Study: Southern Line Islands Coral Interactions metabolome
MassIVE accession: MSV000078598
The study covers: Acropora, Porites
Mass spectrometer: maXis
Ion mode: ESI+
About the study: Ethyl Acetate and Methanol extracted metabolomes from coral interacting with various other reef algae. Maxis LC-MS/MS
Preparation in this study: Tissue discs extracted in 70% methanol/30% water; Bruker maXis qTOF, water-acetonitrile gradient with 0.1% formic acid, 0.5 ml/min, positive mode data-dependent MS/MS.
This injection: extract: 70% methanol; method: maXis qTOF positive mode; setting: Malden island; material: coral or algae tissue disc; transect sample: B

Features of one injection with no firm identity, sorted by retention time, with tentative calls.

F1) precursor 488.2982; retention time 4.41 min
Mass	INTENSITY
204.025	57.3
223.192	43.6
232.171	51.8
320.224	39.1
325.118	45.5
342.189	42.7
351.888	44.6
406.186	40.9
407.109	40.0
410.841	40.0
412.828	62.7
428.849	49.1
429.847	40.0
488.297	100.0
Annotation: Best ion formula, uncertain: C26H43NNaO6+. Another ion of the same compound would help confirm this. Some main peaks are unassigned, so the spectrum may be mixed.

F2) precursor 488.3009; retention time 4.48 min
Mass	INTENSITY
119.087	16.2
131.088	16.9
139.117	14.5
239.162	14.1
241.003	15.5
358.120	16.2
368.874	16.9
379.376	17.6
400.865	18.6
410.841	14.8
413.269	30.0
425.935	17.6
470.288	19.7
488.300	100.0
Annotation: Best ion formula, uncertain: C26H43NNaO6+. Another ion of the same compound would help confirm this. Some main peaks are unassigned, so the spectrum may be mixed.

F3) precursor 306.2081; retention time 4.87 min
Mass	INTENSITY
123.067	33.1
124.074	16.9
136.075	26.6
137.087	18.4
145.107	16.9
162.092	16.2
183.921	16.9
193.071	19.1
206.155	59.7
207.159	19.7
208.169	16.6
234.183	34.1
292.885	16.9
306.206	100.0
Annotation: Best ion formula, uncertain: C18H28NO3+. Some main peaks are unassigned, so the spectrum may be mixed.

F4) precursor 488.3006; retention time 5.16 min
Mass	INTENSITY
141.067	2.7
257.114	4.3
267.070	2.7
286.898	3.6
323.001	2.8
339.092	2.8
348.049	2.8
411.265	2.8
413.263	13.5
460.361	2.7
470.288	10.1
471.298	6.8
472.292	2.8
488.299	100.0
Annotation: Best ion formula, uncertain: C26H43NNaO6+. Likely class: Steroids and steroid derivatives. (p = 0.69).
Annotated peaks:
488.299 C26H43NNaO6+ (precursor)
470.288 C26H41NNaO5+
413.263 C24H38NaO4+
257.114 C14H18NaO3+

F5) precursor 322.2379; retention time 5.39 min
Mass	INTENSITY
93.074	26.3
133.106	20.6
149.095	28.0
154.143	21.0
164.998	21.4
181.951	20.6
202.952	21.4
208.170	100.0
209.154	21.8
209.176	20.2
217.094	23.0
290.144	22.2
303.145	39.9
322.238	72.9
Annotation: Best ion formula, uncertain: C19H32NO3+. Some main peaks are unassigned, so the spectrum may be mixed.

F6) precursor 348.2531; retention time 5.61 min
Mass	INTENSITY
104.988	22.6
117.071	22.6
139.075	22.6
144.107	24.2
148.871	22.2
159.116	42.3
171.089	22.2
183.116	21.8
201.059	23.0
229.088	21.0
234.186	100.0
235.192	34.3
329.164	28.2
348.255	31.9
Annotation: Best ion formula, uncertain: C21H34NO3+. Some main peaks are unassigned, so the spectrum may be mixed.

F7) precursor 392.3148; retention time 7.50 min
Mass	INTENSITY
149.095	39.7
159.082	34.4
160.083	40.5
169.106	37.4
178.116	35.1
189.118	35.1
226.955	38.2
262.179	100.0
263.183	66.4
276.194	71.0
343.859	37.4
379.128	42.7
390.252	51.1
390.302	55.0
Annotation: Best ion formula, uncertain: C24H42NO3+. Some main peaks are unassigned, so the spectrum may be mixed.

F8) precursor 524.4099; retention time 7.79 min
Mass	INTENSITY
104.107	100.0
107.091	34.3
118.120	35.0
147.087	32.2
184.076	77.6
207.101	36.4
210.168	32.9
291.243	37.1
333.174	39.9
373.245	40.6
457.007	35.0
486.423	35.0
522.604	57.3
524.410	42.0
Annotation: Best ion formula, uncertain: C27H59NO6P+.

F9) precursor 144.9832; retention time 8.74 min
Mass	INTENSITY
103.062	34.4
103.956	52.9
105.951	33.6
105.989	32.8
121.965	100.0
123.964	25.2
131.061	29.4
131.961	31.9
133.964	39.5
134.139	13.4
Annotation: Best ion formula, uncertain: C5H2N2NaS+. This spectrum alone may not be enough to confirm it. Some main peaks are unassigned, so the spectrum may be mixed.

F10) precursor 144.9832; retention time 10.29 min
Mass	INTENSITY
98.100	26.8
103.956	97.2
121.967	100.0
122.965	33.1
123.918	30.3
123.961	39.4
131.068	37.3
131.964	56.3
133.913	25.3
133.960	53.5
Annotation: Reads as inorganic or metal-containing ion. (p = 0.80)

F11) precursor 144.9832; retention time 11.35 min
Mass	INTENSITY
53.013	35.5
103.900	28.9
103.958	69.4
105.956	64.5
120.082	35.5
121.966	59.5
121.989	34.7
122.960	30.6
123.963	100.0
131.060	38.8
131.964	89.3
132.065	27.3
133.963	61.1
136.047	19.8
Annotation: Reads as inorganic or metal-containing ion. (p = 0.80)

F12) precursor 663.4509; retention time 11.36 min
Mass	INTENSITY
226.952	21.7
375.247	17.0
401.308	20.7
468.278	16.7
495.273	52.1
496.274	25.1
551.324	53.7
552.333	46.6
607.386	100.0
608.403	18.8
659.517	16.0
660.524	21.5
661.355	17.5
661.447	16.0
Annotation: [M+H]+ of C42H63O4P; a weak lead is Tris(2,4-di-tert-butylphenyl)phosphate, CC(C)(C)c1ccc(OP(=O)(Oc2ccc(C(C)(C)C)cc2C(C)(C)C)Oc2ccc(C(C)(C)C)cc2C(C)(C)C)c(C(C)(C)C)c1 or something close to it.

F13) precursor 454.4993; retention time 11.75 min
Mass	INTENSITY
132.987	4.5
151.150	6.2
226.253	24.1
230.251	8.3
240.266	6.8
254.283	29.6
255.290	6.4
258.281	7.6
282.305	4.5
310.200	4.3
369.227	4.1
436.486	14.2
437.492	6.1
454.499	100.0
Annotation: Best ion formula, uncertain: C30H64NO+.

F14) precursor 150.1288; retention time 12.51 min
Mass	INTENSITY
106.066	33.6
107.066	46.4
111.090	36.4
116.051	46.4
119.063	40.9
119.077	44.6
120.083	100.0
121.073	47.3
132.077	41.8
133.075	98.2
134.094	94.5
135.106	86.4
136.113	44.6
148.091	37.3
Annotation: Best ion formula, uncertain: C10H16N+. Some main peaks are unassigned, so the spectrum may be mixed.

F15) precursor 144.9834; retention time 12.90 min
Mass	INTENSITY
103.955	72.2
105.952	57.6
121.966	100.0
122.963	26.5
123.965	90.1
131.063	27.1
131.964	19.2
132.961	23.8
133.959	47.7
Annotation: Reads as inorganic or metal-containing ion. (p = 0.80)

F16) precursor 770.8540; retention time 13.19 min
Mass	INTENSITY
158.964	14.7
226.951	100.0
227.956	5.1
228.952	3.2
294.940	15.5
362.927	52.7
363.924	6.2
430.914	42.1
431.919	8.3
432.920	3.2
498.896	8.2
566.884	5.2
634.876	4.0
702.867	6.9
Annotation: Reads as salt cluster ion (C11H7O18F6Na10+). (p = 0.90)
